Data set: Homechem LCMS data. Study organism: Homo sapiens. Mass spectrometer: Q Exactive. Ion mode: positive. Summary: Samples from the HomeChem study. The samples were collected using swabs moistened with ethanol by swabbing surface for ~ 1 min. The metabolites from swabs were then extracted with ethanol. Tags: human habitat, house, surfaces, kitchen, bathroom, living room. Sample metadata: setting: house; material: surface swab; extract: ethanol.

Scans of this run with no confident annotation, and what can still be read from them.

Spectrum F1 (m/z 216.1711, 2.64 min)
{m=216.1708;h=1000 "precursor"|m=181.1336;h=136 "C10H17N2O+ loss of H2O + NH3"|m=156.1385;h=127 "C9H18NO+ loss of CH4N2O"|m=174.1487;h=104 "C9H20NO2+ loss of CH2N2"|m=199.1444;h=61 "C10H19N2O2+ loss of NH3"|m=193.0820;h=50|m=95.0854;h=48 "C7H11+"|m=139.1122;h=41 "C9H15O+ loss of CH7N3O"|m=121.1011;h=36 "C9H13+ loss of CH9N3O2"|m=96.0892;h=34|m=151.0352;h=24|m=153.0931;h=22|m=161.9617;h=21|m=136.9648;h=20}
Which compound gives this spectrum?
[M+H]+ of C10H21N3O2; best candidate, uncertain: 9-(diaminomethylideneamino)nonanoic acid, NC(N)=NCCCCCCCCC(=O)O. Estimated probability 0.52.
Ranked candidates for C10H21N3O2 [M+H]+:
52% 9-(diaminomethylideneamino)nonanoic acid, NC(N)=NCCCCCCCCC(=O)O
48% other

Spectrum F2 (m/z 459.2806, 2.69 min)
{m=89.0598;h=1000 "C4H9O2+"|m=133.0859;h=532 "C6H13O3+"|m=87.0440;h=114 "C4H7O2+"|m=177.1119;h=109 "C8H17O4+"|m=116.0341;h=77|m=404.2188;h=44|m=371.2316;h=40}
Best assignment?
Likely decaethylene glycol, OCCOCCOCCOCCOCCOCCOCCOCCOCCOCCO (C20H42O11, [M+H]+). Estimated probability 0.90.
Ranked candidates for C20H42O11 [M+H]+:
90% decaethylene glycol, OCCOCCOCCOCCOCCOCCOCCOCCOCCOCCO
10% other

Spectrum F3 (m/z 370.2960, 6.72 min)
{m=103.0754;h=1000 "C5H11O2+"|m=121.0648;h=876 "C8H9O+"|m=241.1437;h=670 "C13H21O4+"|m=165.0909;h=518 "C10H13O2+"|m=233.1904;h=97|m=93.0701;h=85 "C7H9+"|m=277.2169;h=67 "C18H29O2+ loss of C3H11NO2"|m=209.1171;h=62|m=89.0594;h=46|m=275.1956;h=43|m=147.0803;h=40 "C10H11O+"}
What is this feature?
Likely COCCOCCOCCOc1ccc(C(C)(C)CC(C)(C)C)cc1 (C21H36O4, [M+NH4]+). Estimated probability 0.73.
Ranked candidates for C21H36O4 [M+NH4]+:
73% COCCOCCOCCOc1ccc(C(C)(C)CC(C)(C)C)cc1
27% other

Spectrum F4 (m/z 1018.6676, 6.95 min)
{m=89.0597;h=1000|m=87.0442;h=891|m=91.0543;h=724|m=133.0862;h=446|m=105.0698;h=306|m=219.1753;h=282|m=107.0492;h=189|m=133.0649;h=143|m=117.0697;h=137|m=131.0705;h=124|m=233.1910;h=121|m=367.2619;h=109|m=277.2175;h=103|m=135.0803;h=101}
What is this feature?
By mass alone: 133.0862 C6H13O3+, 131.0705 C6H11O3+, 117.0697 C9H9+, 107.0492 C7H7O+, 105.0698 C8H9+, 91.0543 C7H7+, 89.0597 C4H9O2+, 87.0442 C4H7O2+.

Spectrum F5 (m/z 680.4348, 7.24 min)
{m=149.0597;h=1000 "C9H9O2+"|m=105.0336;h=141 "C7H5O+"|m=680.4393;h=111 "precursor"|m=233.1893;h=56 "C16H25O+"}
What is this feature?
[M+NH4]+ of C37H58O10; best candidate, uncertain: CCCCCCCCc1ccc(OCCOCCOCCOCCOCCOCCOCCOCCOC(=O)c2ccccc2)cc1. Estimated probability 0.67.
Ranked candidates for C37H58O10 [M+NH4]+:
67% CCCCCCCCc1ccc(OCCOCCOCCOCCOCCOCCOCCOCCOC(=O)c2ccccc2)cc1
33% other
